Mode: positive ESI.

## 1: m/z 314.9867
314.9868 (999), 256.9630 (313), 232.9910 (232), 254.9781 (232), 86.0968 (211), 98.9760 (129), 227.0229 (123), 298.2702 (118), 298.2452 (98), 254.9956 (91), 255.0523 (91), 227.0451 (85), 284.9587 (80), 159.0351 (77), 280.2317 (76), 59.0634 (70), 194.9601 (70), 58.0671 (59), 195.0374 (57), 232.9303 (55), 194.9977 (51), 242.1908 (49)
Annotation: Fragments with one fitting formula: 86.0968 C5H12N+. Possible markers: 86.0968 (leucine or isoleucine immonium). Retention time: 884 s.

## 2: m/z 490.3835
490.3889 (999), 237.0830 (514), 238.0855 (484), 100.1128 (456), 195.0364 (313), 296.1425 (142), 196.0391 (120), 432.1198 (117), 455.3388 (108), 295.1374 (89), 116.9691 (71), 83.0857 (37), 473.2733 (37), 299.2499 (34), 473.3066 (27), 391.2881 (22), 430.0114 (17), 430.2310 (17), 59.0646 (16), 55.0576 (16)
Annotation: Fragments with one fitting formula: 100.1128 C6H14N+, 83.0857 C6H11+. Retention time: 779 s.

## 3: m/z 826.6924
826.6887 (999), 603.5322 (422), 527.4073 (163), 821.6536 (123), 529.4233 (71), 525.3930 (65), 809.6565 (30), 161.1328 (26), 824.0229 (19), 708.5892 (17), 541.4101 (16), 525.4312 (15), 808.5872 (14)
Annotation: Best ion formula, uncertain: C50H93NNaO6+. This ion alone may not settle the call. (p = 0.56). Retention time: 585 s.

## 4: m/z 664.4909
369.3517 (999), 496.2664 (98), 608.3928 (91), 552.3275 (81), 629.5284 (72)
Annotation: Tentative formulas, best first: C35H71NO8P+ (score 0.27, explains 39%). Retention time: 649 s.

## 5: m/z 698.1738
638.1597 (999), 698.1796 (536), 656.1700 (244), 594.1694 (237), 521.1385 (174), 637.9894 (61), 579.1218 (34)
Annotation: Tentative formulas, best first: C24H37NNaO21+ (score 0.13, explains 71%). Retention time: 1049 s.

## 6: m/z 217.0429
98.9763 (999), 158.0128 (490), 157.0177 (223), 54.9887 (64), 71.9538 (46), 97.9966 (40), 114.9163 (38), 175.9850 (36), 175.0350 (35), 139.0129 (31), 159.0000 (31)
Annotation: Reads as iron adduct ion (FeC10H13N2+). (p = 0.71). Retention time: 1138 s.

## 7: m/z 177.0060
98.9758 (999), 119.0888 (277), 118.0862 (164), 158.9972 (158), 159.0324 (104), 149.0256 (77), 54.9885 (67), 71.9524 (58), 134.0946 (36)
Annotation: Reads as metal adduct ion. (p = 0.59). Retention time: 1174 s.

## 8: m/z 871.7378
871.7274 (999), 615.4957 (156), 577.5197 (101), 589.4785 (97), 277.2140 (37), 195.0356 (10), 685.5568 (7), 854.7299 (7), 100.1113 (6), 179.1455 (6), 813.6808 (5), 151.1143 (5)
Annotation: Best ion formula, uncertain: C55H99O7+. This ion alone may not settle the call. Retention time: 571 s.

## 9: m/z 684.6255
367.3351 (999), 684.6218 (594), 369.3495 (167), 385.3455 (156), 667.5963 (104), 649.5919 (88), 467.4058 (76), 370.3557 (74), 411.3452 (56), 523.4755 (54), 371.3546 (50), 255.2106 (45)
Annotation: Tentative formulas, best first: C40H82N3O5+ (score 0.55, explains 83%). Retention time: 590 s.

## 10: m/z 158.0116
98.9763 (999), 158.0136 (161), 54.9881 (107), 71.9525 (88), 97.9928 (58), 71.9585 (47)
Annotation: Reads as inorganic or metal-containing ion. (p = 0.80). Retention time: 546 s.

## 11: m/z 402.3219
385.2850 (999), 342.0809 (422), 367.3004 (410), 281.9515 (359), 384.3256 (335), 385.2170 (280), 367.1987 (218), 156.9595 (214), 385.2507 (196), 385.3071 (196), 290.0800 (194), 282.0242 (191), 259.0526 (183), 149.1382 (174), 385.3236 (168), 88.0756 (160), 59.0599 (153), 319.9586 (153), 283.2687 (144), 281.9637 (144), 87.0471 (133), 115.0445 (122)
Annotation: Fragments with one fitting formula: 88.0756 C4H10NO+, 59.0599 C2H7N2+. Retention time: 684 s.

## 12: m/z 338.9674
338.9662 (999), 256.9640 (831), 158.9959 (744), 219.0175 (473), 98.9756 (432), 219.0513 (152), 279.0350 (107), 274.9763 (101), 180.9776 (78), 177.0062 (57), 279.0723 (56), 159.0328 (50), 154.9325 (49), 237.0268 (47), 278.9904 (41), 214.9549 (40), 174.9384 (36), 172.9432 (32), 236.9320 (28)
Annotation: Reads as inorganic or metal-containing ion. (p = 0.80). Retention time: 1176 s.

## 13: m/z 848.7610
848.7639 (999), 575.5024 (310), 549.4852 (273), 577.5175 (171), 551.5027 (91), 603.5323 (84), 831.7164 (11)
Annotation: Best ion formula, uncertain: C53H100NO6+. Retention time: 672 s.

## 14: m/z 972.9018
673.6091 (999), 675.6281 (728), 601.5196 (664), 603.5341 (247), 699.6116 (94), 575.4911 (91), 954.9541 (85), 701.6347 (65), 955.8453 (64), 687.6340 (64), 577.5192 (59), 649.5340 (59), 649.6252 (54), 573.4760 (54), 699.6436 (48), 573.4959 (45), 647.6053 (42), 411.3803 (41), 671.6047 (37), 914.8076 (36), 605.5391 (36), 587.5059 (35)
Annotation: Composition C62H118NO6+; not identified further. Likely class: Glycerolipids. (p = 0.98). Retention time: 681 s.

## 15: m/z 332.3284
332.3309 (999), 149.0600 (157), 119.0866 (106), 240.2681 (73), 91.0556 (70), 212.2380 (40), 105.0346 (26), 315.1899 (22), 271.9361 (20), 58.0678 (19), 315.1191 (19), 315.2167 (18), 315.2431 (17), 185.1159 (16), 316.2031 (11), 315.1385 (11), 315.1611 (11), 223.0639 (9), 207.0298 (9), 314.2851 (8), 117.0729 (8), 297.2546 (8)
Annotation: Best ion formula, uncertain: C23H42N+. Retention time: 690 s.

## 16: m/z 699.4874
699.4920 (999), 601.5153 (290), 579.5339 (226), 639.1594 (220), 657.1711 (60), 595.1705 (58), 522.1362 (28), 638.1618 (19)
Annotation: Losses from the precursor: H3PO4 to 601.5153. Likely formula C37H73O8P ([M+Na]+, ion C37H73NaO8P+). Likely class: Glycerophospholipids. (p = 0.81). Retention time: 854 s.

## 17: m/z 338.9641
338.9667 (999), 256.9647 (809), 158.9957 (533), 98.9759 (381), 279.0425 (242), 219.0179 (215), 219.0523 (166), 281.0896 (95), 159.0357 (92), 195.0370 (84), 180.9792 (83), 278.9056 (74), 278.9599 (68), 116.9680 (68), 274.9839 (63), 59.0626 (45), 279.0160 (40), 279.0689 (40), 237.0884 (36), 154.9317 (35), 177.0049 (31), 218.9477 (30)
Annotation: Reads as inorganic or metal-containing ion. (p = 0.80). Retention time: 938 s.

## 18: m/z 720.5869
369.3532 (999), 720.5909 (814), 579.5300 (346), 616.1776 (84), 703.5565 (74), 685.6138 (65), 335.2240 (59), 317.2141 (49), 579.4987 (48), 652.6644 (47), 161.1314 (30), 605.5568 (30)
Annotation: [M+NH4]+ of C47H74O4; best candidate, uncertain: CCCCCC(O)C=CC1C(=O)C=CC1CC=CCCCC(=O)OC1CCC2(C)C(=CCC3C2CCC2(C)C(C(C)CCCC(C)C)CCC32)C1. A better scan would help confirm this. (p = 0.51). Retention time: 549 s.
Chance of each structure for C47H74O4 [M+NH4]+: CCCCCC(O)C=CC1C(=O)C=CC1CC=CCCCC(=O)OC1CCC2(C)C(=CCC3C2CCC2(C)C(C(C)CCCC(C)C)CCC32)C1, p=0.51; none of these, p=0.49

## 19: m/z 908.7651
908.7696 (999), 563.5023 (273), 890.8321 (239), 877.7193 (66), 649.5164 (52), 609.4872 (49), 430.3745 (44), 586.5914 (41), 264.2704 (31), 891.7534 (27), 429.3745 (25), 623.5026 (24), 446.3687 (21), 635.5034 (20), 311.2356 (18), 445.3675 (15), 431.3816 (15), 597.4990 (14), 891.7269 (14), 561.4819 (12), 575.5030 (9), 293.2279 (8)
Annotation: Composition C58H102NO6+; not identified further. Retention time: 615 s.

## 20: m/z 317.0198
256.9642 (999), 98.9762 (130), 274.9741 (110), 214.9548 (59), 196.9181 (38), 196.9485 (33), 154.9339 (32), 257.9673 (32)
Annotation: Reads as inorganic or metal-containing ion. (p = 0.80). Retention time: 1139 s.

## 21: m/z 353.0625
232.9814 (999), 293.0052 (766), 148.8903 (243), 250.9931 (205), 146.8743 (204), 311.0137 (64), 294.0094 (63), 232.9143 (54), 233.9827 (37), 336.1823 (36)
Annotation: Tentative formulas, best first: C14H13N2O9+ (score 0.17, explains 47%). Retention time: 1097 s.

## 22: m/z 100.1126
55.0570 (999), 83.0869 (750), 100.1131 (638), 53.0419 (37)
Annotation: Losses from the precursor: NH3 to 83.0869. Composition C6H14N+; not identified further. Retention time: 1143 s.

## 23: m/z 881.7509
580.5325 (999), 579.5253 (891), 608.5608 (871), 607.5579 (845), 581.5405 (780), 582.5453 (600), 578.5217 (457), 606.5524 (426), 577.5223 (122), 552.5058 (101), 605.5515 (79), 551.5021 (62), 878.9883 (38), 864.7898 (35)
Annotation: Best ion formula, uncertain: C55H102NaO6+. This ion alone may not settle the call. Retention time: 653 s.

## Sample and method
Organism or sample type: Homo sapiens
Study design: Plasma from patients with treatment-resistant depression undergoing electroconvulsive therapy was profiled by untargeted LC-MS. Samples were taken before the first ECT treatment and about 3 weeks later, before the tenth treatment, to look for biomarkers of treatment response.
Run details: material: blood plasma; clinical group: treatment-resistant depression; time: baseline before first ECT; method: QTOF positive mode; treatment: electroconvulsive therapy
Title: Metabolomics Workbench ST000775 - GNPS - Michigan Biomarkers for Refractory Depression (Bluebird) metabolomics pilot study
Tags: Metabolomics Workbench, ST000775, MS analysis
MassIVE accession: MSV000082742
